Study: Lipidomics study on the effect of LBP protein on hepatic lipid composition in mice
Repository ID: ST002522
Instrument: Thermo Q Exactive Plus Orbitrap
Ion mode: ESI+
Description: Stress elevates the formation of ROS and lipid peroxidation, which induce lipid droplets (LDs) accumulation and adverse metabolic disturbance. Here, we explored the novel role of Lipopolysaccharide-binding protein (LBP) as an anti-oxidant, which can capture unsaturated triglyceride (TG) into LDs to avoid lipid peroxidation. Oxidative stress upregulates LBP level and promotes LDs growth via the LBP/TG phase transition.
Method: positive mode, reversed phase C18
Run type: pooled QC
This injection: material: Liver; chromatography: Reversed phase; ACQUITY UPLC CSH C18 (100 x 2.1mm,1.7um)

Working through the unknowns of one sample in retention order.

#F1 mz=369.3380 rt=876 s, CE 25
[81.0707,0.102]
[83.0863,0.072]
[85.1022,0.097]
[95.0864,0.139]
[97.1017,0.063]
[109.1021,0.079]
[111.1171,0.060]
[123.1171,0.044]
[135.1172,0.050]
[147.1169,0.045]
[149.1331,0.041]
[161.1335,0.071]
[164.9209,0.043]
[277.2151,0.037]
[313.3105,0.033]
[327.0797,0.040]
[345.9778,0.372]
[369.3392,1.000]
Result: Tentative composition C23H45O3+. Estimated probability 0.52.
Assigned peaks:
369.3392 = C23H45O3+ precursor
161.1335 = C12H17+
149.1331 = C11H17+
135.1172 = C10H15+
123.1171 = C9H15+
111.1171 = C8H15+
109.1021 = C8H13+
97.1017 = C7H13+
95.0864 = C7H11+
85.1022 = C6H13+
83.0863 = C6H11+
81.0707 = C6H9+

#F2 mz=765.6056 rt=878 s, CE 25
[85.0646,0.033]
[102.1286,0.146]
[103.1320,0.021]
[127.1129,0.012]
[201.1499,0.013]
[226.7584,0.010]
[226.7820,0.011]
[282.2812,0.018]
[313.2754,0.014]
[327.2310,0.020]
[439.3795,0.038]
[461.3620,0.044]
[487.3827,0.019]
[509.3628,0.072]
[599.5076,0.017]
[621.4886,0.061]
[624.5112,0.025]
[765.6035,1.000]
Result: Ion formula C47H82NaO6+; adduct and structure open. Class: Glycerolipids. This ion alone may not settle the call. Estimated probability 0.96.
Assigned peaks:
765.6035 = C47H82NaO6+ precursor
621.4886 = C39H66NaO4+
509.3628 = C31H50NaO4+
487.3827 = C31H51O4+
461.3620 = C27H50NaO4+
439.3795 = C25H52NaO4+
327.2310 = C20H32NaO2+
313.2754 = C19H37O3+
201.1499 = C11H21O3+
127.1129 = C8H15O+
85.0646 = C5H9O+

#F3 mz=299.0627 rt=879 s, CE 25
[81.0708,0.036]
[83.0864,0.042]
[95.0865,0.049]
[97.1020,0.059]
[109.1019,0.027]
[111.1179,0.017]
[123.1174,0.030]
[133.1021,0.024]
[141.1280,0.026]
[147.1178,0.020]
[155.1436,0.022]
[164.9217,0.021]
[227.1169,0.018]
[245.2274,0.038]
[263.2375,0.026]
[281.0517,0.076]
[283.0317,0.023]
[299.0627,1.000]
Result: Fragments with one fitting formula: 97.1020 C7H13+, 95.0865 C7H11+, 83.0864 C6H11+, 81.0708 C6H9+. No formula scored well. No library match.

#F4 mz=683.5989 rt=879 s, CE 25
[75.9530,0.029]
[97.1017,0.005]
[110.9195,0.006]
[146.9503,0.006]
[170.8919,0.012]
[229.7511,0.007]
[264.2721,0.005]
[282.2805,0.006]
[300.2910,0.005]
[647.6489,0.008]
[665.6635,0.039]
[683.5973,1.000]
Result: Reads as inorganic or metal-containing ion. Estimated probability 0.65.

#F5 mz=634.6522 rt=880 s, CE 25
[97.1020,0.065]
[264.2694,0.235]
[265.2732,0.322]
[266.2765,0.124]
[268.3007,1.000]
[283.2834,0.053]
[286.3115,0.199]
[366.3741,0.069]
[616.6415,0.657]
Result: Tentative composition C42H84NO2+. This ion alone may not settle the call.

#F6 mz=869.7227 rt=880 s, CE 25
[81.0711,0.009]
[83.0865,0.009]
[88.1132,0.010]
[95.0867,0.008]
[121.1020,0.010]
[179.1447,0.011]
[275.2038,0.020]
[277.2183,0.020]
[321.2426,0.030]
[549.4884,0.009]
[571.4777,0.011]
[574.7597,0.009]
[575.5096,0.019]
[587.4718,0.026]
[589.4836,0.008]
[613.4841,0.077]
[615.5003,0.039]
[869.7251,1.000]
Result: Tentative composition C53H98NaO7+.
Assigned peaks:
869.7251 = C53H98NaO7+ precursor
615.5003 = C37H68NaO5+
613.4841 = C37H66NaO5+
589.4836 = C35H66NaO5+
575.5096 = C37H67O4+
571.4777 = C37H63O4+
549.4884 = C33H66NaO4+
321.2426 = C18H34NaO3+
277.2183 = C18H29O2+
275.2038 = C18H27O2+
179.1447 = C12H19O+
95.0867 = C7H11+
83.0865 = C6H11+
81.0711 = C6H9+

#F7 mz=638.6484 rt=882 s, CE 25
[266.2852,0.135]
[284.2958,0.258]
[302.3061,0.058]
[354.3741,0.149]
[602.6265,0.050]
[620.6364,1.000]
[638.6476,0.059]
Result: Ion formula C41H84NO3+; adduct and structure open.

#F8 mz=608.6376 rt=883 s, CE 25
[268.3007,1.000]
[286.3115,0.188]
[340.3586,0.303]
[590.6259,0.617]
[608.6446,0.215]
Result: Likely formula C40H81NO2 ([M+H]+, ion C40H82NO2+).

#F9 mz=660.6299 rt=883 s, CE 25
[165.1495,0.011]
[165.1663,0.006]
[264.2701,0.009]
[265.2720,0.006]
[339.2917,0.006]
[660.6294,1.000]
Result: Probably Cer 41:0;O2, C41H83NO3, as [M+Na]+. This ion alone may not settle the call. Estimated probability 0.76.
Assigned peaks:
660.6294 = C41H83NNaO3+ precursor
339.2917 = C21H39O3+
264.2701 = C18H34N+

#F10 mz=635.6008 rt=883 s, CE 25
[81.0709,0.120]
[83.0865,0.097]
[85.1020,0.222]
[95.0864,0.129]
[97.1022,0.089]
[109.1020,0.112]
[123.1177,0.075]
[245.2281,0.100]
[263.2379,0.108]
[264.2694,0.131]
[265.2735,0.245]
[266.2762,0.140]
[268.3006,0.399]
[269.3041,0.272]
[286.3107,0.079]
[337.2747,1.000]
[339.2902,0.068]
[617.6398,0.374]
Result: Fragments with one fitting formula: 123.1177 C9H15+, 109.1020 C8H13+, 97.1022 C7H13+, 95.0864 C7H11+, 85.1020 C6H13+, 83.0865 C6H11+, 81.0709 C6H9+. No formula scored well. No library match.

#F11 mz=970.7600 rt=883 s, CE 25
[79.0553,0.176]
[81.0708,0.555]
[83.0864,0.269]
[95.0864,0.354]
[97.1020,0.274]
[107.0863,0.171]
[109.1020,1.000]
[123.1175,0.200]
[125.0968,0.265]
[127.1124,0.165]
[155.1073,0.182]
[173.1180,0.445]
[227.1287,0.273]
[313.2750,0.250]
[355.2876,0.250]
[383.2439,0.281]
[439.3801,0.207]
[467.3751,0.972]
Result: Fragments with one fitting formula: 125.0968 C8H13O+, 123.1175 C9H15+, 109.1020 C8H13+, 107.0863 C8H11+, 97.1020 C7H13+, 95.0864 C7H11+, 83.0864 C6H11+, 81.0708 C6H9+, 79.0553 C6H7+. No formula scored well. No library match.

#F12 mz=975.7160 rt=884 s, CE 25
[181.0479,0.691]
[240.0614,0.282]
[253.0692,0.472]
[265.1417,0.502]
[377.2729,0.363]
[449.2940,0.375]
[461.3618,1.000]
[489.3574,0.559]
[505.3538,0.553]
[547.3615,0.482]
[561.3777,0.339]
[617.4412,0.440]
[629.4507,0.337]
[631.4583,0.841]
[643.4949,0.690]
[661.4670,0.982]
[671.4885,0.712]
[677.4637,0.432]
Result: No formula scored well. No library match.

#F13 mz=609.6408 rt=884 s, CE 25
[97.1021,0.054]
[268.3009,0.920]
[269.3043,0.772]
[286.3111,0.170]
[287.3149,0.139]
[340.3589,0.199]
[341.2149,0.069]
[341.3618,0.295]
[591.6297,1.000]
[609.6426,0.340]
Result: Ion formula C40H82NO2+; adduct and structure open. The selected precursor is its M+1 isotope peak.

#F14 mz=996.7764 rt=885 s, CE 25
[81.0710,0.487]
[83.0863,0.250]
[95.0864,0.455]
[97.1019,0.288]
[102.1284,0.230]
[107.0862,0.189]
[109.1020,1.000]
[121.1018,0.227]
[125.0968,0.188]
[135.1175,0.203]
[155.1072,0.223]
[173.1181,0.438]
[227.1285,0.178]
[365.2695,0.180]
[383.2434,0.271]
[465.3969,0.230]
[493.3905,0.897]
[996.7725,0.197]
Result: Fragments with one fitting formula: 135.1175 C10H15+, 109.1020 C8H13+, 107.0862 C8H11+, 102.1284 C6H16N+, 97.1019 C7H13+, 95.0864 C7H11+, 83.0863 C6H11+, 81.0710 C6H9+. No formula scored well. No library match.

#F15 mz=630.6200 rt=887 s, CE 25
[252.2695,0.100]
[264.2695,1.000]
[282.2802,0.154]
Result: Ion formula C42H80NO2+; adduct and structure open.

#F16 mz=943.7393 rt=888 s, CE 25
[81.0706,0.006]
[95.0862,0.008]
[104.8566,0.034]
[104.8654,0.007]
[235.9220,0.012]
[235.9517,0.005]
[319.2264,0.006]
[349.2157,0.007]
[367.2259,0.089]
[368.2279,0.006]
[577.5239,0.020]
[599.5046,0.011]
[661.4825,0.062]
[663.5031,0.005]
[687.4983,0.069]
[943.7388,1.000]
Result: Fragments with one fitting formula: 95.0862 C7H11+, 81.0706 C6H9+. No formula scored well. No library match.

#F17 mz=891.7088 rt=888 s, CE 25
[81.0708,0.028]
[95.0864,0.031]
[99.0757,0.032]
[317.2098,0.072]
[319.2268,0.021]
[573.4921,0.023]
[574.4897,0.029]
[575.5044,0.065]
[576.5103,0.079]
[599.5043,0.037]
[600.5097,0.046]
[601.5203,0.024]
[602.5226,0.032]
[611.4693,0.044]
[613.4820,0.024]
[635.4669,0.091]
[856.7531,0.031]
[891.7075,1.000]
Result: Ion formula C55H96NaO7+; adduct and structure open.

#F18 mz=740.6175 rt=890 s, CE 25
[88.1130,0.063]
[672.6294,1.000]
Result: Fragments with one fitting formula: 88.1130 C5H14N+. Tentative formulas, best first: C42H82N3O7+ (score 0.13, explains 80%). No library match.

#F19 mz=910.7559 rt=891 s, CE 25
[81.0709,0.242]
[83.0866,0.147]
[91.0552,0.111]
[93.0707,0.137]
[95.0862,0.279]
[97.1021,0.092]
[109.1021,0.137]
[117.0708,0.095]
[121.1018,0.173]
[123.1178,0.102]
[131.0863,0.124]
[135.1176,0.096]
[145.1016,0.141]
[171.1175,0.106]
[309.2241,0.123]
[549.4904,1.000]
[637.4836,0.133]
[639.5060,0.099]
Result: Tentative composition C57H100NO7+.
Assigned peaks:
639.5060 = C41H67O5+
549.4904 = C35H65O4+
309.2241 = C22H29O+
171.1175 = C13H15+
145.1016 = C11H13+
135.1176 = C10H15+
131.0863 = C10H11+
123.1178 = C9H15+
117.0708 = C9H9+
109.1021 = C8H13+
97.1021 = C7H13+
95.0862 = C7H11+
93.0707 = C7H9+
91.0552 = C7H7+
83.0866 = C6H11+
81.0709 = C6H9+

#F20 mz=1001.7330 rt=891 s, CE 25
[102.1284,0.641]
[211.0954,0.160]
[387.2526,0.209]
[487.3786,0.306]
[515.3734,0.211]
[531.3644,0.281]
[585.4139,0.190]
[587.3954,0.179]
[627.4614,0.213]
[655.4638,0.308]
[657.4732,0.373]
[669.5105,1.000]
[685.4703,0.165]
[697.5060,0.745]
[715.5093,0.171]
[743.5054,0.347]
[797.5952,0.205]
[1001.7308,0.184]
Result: Fragments with one fitting formula: 102.1284 C6H16N+. No formula scored well. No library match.

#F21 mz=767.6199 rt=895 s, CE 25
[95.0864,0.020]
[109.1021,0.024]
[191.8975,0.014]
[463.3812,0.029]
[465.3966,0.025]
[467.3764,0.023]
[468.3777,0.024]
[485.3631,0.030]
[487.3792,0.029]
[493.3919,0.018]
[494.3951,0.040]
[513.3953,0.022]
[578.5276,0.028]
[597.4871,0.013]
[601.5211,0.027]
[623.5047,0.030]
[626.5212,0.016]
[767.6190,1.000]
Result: Tentative composition C47H84NaO6+. A better scan would help confirm this. Estimated probability 0.85.
Assigned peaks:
767.6190 = C47H84NaO6+ precursor
623.5047 = C39H68NaO4+
601.5211 = C37H70NaO4+
513.3953 = C31H54NaO4+
487.3792 = C29H52NaO4+
485.3631 = C29H50NaO4+
109.1021 = C8H13+
95.0864 = C7H11+

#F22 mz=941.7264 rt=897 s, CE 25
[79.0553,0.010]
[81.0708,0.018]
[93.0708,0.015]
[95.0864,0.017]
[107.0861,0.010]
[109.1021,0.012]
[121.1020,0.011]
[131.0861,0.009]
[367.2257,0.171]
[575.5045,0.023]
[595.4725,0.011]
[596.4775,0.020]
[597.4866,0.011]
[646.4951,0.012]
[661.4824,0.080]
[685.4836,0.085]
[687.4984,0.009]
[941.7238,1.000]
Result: Fragments with one fitting formula: 131.0861 C10H11+, 109.1021 C8H13+, 107.0861 C8H11+, 95.0864 C7H11+, 93.0708 C7H9+, 81.0708 C6H9+, 79.0553 C6H7+. No formula scored well. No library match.

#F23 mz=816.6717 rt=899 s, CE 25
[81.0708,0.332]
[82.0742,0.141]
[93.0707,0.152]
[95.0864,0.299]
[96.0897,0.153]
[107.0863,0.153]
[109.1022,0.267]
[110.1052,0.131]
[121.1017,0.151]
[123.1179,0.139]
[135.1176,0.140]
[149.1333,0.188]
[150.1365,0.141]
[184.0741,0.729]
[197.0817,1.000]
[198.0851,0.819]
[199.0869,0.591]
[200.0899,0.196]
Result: Fragments with one fitting formula: 149.1333 C11H17+, 135.1176 C10H15+, 123.1179 C9H15+, 109.1022 C8H13+, 107.0863 C8H11+, 95.0864 C7H11+, 93.0707 C7H9+, 81.0708 C6H9+. No formula scored well. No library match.

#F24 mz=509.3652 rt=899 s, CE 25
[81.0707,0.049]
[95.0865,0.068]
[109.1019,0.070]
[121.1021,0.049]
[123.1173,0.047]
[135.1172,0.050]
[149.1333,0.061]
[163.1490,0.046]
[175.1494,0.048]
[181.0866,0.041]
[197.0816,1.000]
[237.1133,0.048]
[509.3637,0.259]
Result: Tentative composition C33H49O4+. Estimated probability 0.59.
Assigned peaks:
509.3637 = C33H49O4+ precursor
237.1133 = C13H17O4+
197.0816 = C10H13O4+
181.0866 = C10H13O3+
175.1494 = C13H19+
163.1490 = C12H19+
149.1333 = C11H17+
135.1172 = C10H15+
123.1173 = C9H15+
109.1019 = C8H13+
95.0865 = C7H11+
81.0707 = C6H9+

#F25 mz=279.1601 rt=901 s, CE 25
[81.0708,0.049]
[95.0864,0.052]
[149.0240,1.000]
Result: Likely formula C16H22O4 ([M+H]+, ion C16H23O4+). Class: Benzene and substituted derivatives. Estimated probability 0.97.
Chance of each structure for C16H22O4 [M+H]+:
Dibutyl phthalate, CCCCOC(=O)c1ccccc1C(=O)OCCCC, p=0.30
Diisobutyl phthalate, CC(C)COC(=O)c1ccccc1C(=O)OCC(C)C, p=0.07
MEHP, CCCCC(CC)COC(=O)c1ccccc1C(=O)O, p=0.05
none of these, p=0.58
Assigned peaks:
149.0240 = C8H5O3+
95.0864 = C7H11+
81.0708 = C6H9+
